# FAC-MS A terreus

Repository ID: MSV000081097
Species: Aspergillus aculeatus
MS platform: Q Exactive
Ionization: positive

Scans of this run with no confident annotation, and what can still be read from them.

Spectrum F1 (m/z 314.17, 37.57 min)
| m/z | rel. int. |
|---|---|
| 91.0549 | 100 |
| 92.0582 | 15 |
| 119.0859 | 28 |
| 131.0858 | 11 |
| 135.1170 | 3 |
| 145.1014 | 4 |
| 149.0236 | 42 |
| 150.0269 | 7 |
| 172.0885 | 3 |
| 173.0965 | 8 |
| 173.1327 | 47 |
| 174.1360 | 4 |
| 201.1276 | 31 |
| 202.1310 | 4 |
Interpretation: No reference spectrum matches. Formula: undetermined. Fragments with one fitting formula: 131.0858 C10H11+, 119.0859 C9H11+, 91.0549 C7H7+. Often a marker: 91.0549 (benzyl or tropylium); isomers are possible.

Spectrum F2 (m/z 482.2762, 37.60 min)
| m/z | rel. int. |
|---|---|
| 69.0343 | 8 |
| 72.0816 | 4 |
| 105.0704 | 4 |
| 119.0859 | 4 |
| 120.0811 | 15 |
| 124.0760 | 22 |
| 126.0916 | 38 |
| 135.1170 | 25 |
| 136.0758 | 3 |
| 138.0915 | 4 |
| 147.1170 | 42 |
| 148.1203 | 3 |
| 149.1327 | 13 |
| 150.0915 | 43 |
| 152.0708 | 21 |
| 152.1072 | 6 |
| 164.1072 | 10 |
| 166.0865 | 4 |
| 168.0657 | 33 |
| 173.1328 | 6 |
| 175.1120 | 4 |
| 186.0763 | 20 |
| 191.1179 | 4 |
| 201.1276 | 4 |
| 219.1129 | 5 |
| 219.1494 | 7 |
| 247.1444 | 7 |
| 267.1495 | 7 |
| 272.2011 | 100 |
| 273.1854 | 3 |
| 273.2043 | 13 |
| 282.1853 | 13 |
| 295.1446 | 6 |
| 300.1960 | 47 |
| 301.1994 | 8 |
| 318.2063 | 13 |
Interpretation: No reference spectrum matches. Formula: undetermined. Fragments with one fitting formula: 149.1327 C11H17+, 147.1170 C11H15+, 120.0811 C8H10N+, 69.0343 C4H5O+. Often a marker: 120.0811 (phenylalanine immonium); isomers are possible.

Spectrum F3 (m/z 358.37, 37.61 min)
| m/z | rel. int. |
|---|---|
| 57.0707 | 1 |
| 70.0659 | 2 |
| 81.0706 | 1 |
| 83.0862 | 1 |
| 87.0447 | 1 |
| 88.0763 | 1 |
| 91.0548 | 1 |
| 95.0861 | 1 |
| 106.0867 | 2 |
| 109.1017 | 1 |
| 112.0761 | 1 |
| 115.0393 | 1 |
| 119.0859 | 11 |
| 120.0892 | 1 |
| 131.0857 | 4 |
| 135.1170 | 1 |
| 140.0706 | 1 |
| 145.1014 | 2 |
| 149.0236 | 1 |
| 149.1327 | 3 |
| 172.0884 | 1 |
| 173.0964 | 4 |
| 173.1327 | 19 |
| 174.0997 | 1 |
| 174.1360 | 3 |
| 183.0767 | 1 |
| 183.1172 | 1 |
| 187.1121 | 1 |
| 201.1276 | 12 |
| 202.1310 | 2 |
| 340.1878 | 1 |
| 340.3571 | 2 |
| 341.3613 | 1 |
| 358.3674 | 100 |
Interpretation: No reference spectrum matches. Formula: undetermined. Fragments with one fitting formula: 149.1327 C11H17+, 145.1014 C11H13+, 131.0857 C10H11+, 119.0859 C9H11+, 115.0393 C5H7O3+, 112.0761 C6H10NO+, 106.0867 C4H12NO2+, 95.0861 C7H11+, 91.0548 C7H7+, 88.0763 C4H10NO+, 70.0659 C4H8N+.

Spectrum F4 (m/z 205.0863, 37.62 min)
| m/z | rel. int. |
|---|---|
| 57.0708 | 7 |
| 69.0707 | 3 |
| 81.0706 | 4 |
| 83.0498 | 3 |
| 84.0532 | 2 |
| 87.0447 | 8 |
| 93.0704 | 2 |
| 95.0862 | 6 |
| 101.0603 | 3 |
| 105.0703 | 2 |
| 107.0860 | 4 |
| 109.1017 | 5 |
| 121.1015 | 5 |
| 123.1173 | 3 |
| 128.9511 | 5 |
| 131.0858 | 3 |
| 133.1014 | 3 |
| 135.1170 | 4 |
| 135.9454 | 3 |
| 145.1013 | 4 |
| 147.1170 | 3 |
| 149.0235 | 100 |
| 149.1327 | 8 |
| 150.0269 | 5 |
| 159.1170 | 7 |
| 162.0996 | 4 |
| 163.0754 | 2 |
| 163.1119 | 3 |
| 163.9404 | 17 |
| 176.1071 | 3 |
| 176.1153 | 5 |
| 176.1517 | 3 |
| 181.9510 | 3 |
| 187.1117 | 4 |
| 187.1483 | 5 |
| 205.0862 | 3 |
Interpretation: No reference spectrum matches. Formula: undetermined. Fragments with one fitting formula: 95.0862 C7H11+, 87.0447 C4H7O2+, 57.0708 C4H9+.

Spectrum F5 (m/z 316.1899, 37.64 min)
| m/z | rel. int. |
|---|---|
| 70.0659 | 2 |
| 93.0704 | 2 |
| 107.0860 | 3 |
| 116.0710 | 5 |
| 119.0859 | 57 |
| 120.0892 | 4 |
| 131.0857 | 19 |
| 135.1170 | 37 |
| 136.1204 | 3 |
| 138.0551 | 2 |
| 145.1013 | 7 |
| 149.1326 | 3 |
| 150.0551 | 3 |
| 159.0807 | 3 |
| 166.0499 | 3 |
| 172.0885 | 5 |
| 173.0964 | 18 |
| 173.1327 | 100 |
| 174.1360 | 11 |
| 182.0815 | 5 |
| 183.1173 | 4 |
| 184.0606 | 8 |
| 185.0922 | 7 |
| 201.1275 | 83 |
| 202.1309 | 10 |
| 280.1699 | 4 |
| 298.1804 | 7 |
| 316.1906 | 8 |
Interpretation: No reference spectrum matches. Formula: undetermined. Fragments with one fitting formula: 145.1013 C11H13+, 131.0857 C10H11+, 119.0859 C9H11+.

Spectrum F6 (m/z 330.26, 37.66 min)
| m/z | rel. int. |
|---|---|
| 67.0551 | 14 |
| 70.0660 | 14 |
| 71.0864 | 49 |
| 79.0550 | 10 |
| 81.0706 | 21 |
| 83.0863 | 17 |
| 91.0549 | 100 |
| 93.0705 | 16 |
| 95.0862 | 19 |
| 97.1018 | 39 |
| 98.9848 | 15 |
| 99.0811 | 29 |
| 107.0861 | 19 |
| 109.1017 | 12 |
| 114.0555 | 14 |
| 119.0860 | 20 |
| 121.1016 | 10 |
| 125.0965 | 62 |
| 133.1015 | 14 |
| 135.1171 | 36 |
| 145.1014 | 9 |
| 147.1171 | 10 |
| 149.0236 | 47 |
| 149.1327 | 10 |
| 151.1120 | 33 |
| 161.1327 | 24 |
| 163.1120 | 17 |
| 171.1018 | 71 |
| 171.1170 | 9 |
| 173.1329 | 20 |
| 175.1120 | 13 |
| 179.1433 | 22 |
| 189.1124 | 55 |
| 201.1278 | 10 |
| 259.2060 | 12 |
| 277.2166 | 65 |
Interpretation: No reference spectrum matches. Formula: undetermined. Fragments with one fitting formula: 125.0965 C8H13O+, 121.1016 C9H13+, 119.0860 C9H11+, 114.0555 C5H8NO2+, 109.1017 C8H13+, 107.0861 C8H11+, 99.0811 C6H11O+, 97.1018 C7H13+, 95.0862 C7H11+, 93.0705 C7H9+, 91.0549 C7H7+, 83.0863 C6H11+, 81.0706 C6H9+, 79.0550 C6H7+, 71.0864 C5H11+, 70.0660 C4H8N+, 67.0551 C5H7+. Often a marker: 91.0549 (benzyl or tropylium); isomers are possible.

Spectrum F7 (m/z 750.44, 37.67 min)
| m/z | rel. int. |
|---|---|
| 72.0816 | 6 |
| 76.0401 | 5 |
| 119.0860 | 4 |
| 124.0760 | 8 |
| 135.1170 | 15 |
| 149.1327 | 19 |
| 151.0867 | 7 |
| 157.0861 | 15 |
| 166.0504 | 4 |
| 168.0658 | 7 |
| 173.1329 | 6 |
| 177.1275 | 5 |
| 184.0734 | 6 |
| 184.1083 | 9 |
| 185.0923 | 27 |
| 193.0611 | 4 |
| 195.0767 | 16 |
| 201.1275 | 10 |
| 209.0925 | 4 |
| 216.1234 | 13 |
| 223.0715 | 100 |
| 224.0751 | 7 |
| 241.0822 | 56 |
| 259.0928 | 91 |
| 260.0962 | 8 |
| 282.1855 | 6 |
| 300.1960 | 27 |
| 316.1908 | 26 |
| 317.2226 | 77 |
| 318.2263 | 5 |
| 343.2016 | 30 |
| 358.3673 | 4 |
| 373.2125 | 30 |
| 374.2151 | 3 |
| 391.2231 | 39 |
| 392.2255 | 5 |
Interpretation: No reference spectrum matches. Formula: undetermined. Fragments with one fitting formula: 149.1327 C11H17+, 72.0816 C4H10N+.

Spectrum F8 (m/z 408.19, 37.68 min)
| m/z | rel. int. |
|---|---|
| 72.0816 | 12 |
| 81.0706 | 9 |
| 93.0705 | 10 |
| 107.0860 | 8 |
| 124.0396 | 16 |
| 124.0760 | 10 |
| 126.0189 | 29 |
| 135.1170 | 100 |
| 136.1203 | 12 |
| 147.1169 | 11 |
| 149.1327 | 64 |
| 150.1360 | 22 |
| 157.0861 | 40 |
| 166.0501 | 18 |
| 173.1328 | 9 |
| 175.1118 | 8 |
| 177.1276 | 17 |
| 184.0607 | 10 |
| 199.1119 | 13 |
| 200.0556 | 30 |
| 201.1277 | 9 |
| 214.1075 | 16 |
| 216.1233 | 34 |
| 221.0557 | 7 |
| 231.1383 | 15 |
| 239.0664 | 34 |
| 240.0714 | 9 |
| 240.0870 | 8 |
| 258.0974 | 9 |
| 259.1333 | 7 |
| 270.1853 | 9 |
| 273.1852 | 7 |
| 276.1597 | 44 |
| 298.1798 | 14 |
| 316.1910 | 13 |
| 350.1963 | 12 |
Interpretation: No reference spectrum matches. Formula: undetermined. Fragments with one fitting formula: 149.1327 C11H17+, 147.1169 C11H15+, 126.0189 C5H4NO3+, 107.0860 C8H11+, 93.0705 C7H9+, 81.0706 C6H9+, 72.0816 C4H10N+.
